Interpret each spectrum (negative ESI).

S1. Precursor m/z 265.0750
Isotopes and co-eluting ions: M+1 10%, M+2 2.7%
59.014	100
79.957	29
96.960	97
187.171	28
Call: Ion formula C10H17O6S-; adduct and structure open. This scan alone may not settle the call. Observed at 1.2 min. CE 77.
Annotated peaks: 59.014 C2H3O2-; 96.960 HO4S-

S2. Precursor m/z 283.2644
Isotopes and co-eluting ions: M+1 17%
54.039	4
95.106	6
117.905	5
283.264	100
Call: Tentative composition C18H35O2-. This scan alone may not settle the call. Observed at 1.2 min. CE 77.

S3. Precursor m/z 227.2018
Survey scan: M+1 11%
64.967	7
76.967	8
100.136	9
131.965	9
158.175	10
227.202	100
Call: Tentative composition C14H27O2-. This scan alone may not settle the call. Observed at 1.2 min. CE 77.

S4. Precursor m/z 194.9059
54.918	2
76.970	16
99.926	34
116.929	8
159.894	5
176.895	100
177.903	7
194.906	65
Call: Reads as inorganic or metal-containing ion. Observed at 1.2 min. CE 77.

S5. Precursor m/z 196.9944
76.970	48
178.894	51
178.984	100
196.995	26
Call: Reads as inorganic or metal-containing ion. This scan alone may not settle the call. Observed at 1.2 min. CE 77.

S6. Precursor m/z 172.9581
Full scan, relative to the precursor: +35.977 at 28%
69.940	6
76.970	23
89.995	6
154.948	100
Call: Tentative composition C2H5O5S2-. This scan alone may not settle the call. Observed at 1.2 min. CE 77.
Annotated peaks: 76.970 CHO2S- (CH4O3S lost); 154.948 C2H3O4S2- (H2O lost)

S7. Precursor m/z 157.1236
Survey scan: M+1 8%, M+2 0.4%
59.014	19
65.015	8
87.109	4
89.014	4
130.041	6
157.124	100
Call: Ion C9H17O2-, likely [M-H]- of C9H18O2; structure open. Observed at 1.2 min. CE 77.

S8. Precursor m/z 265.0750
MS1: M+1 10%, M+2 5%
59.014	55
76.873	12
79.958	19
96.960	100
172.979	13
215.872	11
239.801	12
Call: Tentative composition C10H17O6S-. Observed at 1.2 min. CE 77.
Annotated peaks: 59.014 C2H3O2-; 96.960 HO4S-

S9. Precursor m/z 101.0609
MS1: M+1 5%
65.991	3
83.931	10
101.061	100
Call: Ion formula C5H9O2-; adduct and structure open. This scan alone may not settle the call. Observed at 1.2 min. CE 77.

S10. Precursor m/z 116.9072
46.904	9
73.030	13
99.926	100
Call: Ion formula CCl3-; adduct and structure open. The spectrum may be mixed. Observed at 1.2 min. CE 77.

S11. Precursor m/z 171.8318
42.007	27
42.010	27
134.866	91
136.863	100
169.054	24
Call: Reads as inorganic or metal-containing ion. This scan alone may not settle the call. Observed at 1.2 min. CE 77.

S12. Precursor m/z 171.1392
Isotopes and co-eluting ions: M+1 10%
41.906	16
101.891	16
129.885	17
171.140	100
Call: Ion formula C10H19O2-; adduct and structure open. This scan alone may not settle the call. Observed at 1.2 min. CE 77.

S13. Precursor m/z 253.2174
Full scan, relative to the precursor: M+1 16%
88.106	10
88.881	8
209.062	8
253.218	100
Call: Ion formula C16H29O2-; adduct and structure open. This scan alone may not settle the call. Observed at 1.2 min. CE 77.

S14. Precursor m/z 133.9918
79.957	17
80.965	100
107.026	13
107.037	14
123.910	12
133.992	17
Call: [M-H]- of C3H5NO3S, probably 2-cyanoethanesulfonic acid, N#CCCS(=O)(=O)O. Class: Organic sulfonic acids and derivatives. Observed at 1.1 min. CE 77.
Structure candidates for C3H5NO3S [M-H]-, most likely first: 2-cyanoethanesulfonic acid, N#CCCS(=O)(=O)O (77%); other (23%)
Annotated peaks: 80.965 HO3S- (C3H3N lost); 133.992 C3H4NO3S- (precursor)

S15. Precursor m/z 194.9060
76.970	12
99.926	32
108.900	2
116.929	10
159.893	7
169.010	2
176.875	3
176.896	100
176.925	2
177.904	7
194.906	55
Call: Reads as inorganic or metal-containing ion. Observed at 1.2 min. CE 77.

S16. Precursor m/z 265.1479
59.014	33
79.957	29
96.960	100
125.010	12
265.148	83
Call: Ion C12H25O4S-, likely [M-H]- of C12H26O4S; structure open. Class: Organic sulfuric acids and derivatives. The spectrum may be mixed. Observed at 1.2 min. CE 77.
Structure candidates for C12H26O4S [M-H]-, most likely first: Dodecyl sulfate, CCCCCCCCCCCCOS(=O)(=O)O (26%); 7-methylundecyl hydrogen sulfate, CCCCC(C)CCCCCCOS(=O)(=O)O (7%); 10-methylundecyl hydrogen sulfate, CC(C)CCCCCCCCCOS(=O)(=O)O (6%); 6-methylundecyl hydrogen sulfate, CCCCCC(C)CCCCCOS(=O)(=O)O (4%); 5-methylundecyl hydrogen sulfate, CCCCCCC(C)CCCCOS(=O)(=O)O (4%); other (53%)
Annotated peaks: 59.014 C2H3O2-; 96.960 HO4S-; 265.148 C12H25O4S- (precursor)

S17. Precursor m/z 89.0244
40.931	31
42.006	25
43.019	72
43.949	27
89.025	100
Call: Ion formula C3H5O3-; adduct and structure open. Observed at 1.1 min. CE 77.

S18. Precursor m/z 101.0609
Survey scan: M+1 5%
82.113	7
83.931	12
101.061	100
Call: Ion formula C5H9O2-; adduct and structure open. This scan alone may not settle the call. Observed at 1.2 min. CE 77.

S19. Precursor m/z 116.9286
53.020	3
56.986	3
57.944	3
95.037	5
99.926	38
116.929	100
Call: Reads as inorganic or metal-containing ion. Observed at 1.2 min. CE 77.

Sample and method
Instrument: Thermo Orbitrap Exploris 240
Run type: blank
Sample metadata: material: Bacterial cells
Study: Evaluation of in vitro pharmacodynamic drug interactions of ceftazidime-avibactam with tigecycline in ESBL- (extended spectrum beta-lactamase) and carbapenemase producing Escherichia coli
